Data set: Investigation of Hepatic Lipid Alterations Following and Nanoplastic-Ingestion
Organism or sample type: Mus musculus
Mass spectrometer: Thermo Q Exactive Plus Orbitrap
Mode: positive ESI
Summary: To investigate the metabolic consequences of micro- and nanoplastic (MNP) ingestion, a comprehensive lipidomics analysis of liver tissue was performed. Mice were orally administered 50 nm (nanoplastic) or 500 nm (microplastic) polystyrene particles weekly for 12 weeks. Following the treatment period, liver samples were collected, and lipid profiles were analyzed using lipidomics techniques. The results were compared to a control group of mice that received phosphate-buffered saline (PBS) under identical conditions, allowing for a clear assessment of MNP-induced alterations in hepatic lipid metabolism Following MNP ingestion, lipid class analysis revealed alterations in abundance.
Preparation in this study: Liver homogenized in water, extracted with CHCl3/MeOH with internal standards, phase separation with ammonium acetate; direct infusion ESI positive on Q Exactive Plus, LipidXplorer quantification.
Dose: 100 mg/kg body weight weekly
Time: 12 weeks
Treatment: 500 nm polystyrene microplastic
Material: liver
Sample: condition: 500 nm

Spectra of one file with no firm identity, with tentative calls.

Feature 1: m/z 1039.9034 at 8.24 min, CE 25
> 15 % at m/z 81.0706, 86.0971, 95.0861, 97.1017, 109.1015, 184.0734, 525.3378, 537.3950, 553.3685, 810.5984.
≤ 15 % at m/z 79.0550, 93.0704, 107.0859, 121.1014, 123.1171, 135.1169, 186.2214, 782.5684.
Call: Fragments with one fitting formula: 109.1015 C8H13+, 107.0859 C8H11+, 97.1017 C7H13+, 95.0861 C7H11+, 93.0704 C7H9+, 86.0971 C5H12N+, 81.0706 C6H9+, 79.0550 C6H7+. No formula scored well. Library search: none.

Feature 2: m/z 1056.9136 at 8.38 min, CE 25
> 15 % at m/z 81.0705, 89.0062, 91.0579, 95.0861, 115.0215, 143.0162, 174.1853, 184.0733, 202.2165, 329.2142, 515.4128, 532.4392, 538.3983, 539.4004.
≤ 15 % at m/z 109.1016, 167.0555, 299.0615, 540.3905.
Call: Fragments with one fitting formula: 109.1016 C8H13+, 95.0861 C7H11+, 81.0705 C6H9+. No formula scored well. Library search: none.

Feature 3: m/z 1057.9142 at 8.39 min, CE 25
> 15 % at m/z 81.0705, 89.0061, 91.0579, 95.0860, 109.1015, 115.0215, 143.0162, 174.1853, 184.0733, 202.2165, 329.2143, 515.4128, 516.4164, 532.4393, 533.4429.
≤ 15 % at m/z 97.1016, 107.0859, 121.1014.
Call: Fragments with one fitting formula: 109.1015 C8H13+, 107.0859 C8H11+, 97.1016 C7H13+, 95.0860 C7H11+, 81.0705 C6H9+. No formula scored well. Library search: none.

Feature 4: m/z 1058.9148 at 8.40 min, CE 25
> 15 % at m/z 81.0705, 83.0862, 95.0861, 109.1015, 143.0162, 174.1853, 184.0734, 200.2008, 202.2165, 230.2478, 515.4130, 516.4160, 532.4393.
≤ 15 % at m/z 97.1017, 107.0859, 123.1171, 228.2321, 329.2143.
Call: Fragments with one fitting formula: 109.1015 C8H13+, 107.0859 C8H11+, 97.1017 C7H13+, 95.0861 C7H11+, 83.0862 C6H11+, 81.0705 C6H9+. No formula scored well. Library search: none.

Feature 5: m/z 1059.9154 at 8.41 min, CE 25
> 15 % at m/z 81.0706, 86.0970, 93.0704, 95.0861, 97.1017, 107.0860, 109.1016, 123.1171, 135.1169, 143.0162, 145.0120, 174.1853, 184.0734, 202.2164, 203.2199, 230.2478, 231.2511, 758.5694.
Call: Fragments with one fitting formula: 109.1016 C8H13+, 107.0860 C8H11+, 97.1017 C7H13+, 95.0861 C7H11+, 93.0704 C7H9+, 86.0970 C5H12N+, 81.0706 C6H9+. No formula scored well. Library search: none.

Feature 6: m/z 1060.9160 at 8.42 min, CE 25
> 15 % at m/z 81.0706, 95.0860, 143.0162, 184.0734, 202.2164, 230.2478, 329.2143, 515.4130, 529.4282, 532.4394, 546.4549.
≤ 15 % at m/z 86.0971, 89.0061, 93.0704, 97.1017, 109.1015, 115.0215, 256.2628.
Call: Fragments with one fitting formula: 109.1015 C8H13+, 97.1017 C7H13+, 95.0860 C7H11+, 93.0704 C7H9+, 86.0971 C5H12N+, 81.0706 C6H9+. No formula scored well. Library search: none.

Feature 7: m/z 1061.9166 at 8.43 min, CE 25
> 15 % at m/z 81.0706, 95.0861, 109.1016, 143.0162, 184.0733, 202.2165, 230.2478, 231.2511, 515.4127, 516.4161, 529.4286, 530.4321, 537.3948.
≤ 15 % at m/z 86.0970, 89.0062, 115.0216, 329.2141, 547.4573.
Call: Fragments with one fitting formula: 109.1016 C8H13+, 95.0861 C7H11+, 86.0970 C5H12N+, 81.0706 C6H9+. No formula scored well. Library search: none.

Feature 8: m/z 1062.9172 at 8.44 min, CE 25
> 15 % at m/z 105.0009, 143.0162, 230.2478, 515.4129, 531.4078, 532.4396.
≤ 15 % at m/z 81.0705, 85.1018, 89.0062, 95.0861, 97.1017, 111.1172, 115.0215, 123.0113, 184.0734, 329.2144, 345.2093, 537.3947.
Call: Fragments with one fitting formula: 111.1172 C8H15+, 97.1017 C7H13+, 95.0861 C7H11+, 85.1018 C6H13+, 81.0705 C6H9+. No formula scored well. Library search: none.

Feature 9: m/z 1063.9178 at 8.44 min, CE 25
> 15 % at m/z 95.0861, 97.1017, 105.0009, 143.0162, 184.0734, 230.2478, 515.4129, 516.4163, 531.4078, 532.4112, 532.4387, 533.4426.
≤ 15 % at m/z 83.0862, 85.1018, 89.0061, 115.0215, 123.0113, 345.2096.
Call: Fragments with one fitting formula: 97.1017 C7H13+, 95.0861 C7H11+, 85.1018 C6H13+, 83.0862 C6H11+. No formula scored well. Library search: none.

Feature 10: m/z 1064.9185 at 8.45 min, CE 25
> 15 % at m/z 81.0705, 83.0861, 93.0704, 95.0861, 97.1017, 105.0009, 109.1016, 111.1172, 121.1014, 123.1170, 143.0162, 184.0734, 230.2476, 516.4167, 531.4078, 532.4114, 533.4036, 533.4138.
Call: Fragments with one fitting formula: 111.1172 C8H15+, 109.1016 C8H13+, 97.1017 C7H13+, 95.0861 C7H11+, 93.0704 C7H9+, 83.0861 C6H11+, 81.0705 C6H9+. No formula scored well. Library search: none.

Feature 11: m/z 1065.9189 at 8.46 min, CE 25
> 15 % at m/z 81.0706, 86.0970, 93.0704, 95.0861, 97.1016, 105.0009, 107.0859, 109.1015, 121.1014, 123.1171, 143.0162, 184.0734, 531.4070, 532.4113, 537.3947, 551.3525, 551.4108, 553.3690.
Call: Fragments with one fitting formula: 109.1015 C8H13+, 107.0859 C8H11+, 97.1016 C7H13+, 95.0861 C7H11+, 93.0704 C7H9+, 86.0970 C5H12N+, 81.0706 C6H9+. No formula scored well. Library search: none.

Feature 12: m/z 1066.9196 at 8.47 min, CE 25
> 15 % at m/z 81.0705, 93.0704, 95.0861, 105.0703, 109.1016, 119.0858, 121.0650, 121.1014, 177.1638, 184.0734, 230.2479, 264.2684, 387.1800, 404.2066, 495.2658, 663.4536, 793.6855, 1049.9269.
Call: Fragments with one fitting formula: 109.1016 C8H13+, 105.0703 C8H9+, 95.0861 C7H11+, 93.0704 C7H9+, 81.0705 C6H9+. No formula scored well. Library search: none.

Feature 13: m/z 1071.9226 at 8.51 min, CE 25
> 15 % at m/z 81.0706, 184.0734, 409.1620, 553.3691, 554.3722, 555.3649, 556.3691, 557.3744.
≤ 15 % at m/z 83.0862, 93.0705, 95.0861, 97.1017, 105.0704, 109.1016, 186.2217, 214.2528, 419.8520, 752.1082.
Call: Fragments with one fitting formula: 109.1016 C8H13+, 105.0704 C8H9+, 97.1017 C7H13+, 95.0861 C7H11+, 93.0705 C7H9+, 83.0862 C6H11+, 81.0706 C6H9+. No formula scored well. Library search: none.

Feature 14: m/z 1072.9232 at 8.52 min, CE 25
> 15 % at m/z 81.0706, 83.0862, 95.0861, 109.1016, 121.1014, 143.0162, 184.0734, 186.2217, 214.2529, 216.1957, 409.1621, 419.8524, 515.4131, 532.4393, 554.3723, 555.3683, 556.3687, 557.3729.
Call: Fragments with one fitting formula: 109.1016 C8H13+, 95.0861 C7H11+, 83.0862 C6H11+, 81.0706 C6H9+. No formula scored well. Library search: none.

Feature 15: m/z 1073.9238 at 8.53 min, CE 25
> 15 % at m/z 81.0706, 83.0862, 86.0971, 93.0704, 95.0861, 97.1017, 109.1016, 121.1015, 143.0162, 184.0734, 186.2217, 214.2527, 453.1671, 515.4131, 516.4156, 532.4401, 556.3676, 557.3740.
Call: Fragments with one fitting formula: 109.1016 C8H13+, 97.1017 C7H13+, 95.0861 C7H11+, 93.0704 C7H9+, 86.0971 C5H12N+, 83.0862 C6H11+, 81.0706 C6H9+. No formula scored well. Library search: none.

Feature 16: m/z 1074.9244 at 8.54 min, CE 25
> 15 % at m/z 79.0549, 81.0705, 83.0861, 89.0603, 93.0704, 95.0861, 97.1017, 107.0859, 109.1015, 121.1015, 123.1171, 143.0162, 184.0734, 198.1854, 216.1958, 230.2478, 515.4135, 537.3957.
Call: Fragments with one fitting formula: 109.1015 C8H13+, 107.0859 C8H11+, 97.1017 C7H13+, 95.0861 C7H11+, 93.0704 C7H9+, 89.0603 C4H9O2+, 83.0861 C6H11+, 81.0705 C6H9+, 79.0549 C6H7+. Possible markers: 89.0603 (polyethylene glycol unit). No formula scored well. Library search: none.

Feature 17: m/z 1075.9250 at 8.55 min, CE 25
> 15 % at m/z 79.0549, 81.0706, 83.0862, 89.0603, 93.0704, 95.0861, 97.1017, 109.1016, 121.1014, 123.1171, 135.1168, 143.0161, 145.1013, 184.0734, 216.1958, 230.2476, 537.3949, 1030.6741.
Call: Fragments with one fitting formula: 109.1016 C8H13+, 97.1017 C7H13+, 95.0861 C7H11+, 93.0704 C7H9+, 89.0603 C4H9O2+, 83.0862 C6H11+, 81.0706 C6H9+, 79.0549 C6H7+. Possible markers: 89.0603 (polyethylene glycol unit). No formula scored well. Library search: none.

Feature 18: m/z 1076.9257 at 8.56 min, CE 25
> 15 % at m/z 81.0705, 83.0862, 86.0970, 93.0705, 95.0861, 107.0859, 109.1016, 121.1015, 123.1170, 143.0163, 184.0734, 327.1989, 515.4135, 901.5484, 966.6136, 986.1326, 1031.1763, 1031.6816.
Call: Fragments with one fitting formula: 109.1016 C8H13+, 107.0859 C8H11+, 95.0861 C7H11+, 93.0705 C7H9+, 86.0970 C5H12N+, 83.0862 C6H11+, 81.0705 C6H9+. No formula scored well. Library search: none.

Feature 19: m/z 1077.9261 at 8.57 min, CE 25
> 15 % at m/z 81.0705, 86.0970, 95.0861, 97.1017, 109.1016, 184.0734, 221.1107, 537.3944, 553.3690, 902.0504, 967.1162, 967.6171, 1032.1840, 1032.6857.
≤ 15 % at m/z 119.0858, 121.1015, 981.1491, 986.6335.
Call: Fragments with one fitting formula: 109.1016 C8H13+, 97.1017 C7H13+, 95.0861 C7H11+, 86.0970 C5H12N+, 81.0705 C6H9+. No formula scored well. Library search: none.

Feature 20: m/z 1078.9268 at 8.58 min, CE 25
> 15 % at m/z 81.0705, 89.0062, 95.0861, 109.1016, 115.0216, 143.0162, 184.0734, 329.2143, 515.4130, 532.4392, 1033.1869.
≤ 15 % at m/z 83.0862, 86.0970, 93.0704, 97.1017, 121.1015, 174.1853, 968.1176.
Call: Fragments with one fitting formula: 109.1016 C8H13+, 97.1017 C7H13+, 95.0861 C7H11+, 93.0704 C7H9+, 86.0970 C5H12N+, 83.0862 C6H11+, 81.0705 C6H9+. No formula scored well. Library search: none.

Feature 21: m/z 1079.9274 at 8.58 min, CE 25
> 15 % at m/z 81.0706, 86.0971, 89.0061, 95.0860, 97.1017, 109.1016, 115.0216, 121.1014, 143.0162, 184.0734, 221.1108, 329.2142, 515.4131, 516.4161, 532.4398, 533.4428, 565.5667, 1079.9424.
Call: Fragments with one fitting formula: 109.1016 C8H13+, 97.1017 C7H13+, 95.0860 C7H11+, 86.0971 C5H12N+, 81.0706 C6H9+. No formula scored well. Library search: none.

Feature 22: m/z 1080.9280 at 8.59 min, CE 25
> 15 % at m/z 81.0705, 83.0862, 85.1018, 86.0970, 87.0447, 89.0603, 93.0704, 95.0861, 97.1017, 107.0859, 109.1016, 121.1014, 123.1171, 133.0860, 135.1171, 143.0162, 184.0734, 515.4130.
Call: Fragments with one fitting formula: 109.1016 C8H13+, 107.0859 C8H11+, 97.1017 C7H13+, 95.0861 C7H11+, 93.0704 C7H9+, 89.0603 C4H9O2+, 87.0447 C4H7O2+, 86.0970 C5H12N+, 85.1018 C6H13+, 83.0862 C6H11+, 81.0705 C6H9+. Possible markers: 89.0603 (polyethylene glycol unit). No formula scored well. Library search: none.

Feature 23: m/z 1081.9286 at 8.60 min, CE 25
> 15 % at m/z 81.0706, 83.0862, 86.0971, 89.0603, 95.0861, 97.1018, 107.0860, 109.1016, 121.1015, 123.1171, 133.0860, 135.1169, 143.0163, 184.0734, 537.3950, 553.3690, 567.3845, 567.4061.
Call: Fragments with one fitting formula: 109.1016 C8H13+, 107.0860 C8H11+, 97.1018 C7H13+, 95.0861 C7H11+, 89.0603 C4H9O2+, 86.0971 C5H12N+, 83.0862 C6H11+, 81.0706 C6H9+. Possible markers: 89.0603 (polyethylene glycol unit). No formula scored well. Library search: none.

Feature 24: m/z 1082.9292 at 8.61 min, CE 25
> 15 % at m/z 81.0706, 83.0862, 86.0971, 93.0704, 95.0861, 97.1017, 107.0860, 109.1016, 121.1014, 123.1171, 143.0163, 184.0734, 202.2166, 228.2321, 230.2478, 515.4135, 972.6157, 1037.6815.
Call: Fragments with one fitting formula: 109.1016 C8H13+, 107.0860 C8H11+, 97.1017 C7H13+, 95.0861 C7H11+, 93.0704 C7H9+, 86.0971 C5H12N+, 83.0862 C6H11+, 81.0706 C6H9+. No formula scored well. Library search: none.

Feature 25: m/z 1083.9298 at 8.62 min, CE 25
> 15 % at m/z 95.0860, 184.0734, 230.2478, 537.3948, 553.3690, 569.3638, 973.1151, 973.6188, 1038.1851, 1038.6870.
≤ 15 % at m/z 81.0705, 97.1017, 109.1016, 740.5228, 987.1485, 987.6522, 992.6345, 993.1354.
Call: Fragments with one fitting formula: 109.1016 C8H13+, 97.1017 C7H13+, 95.0860 C7H11+, 81.0705 C6H9+. No formula scored well. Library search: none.
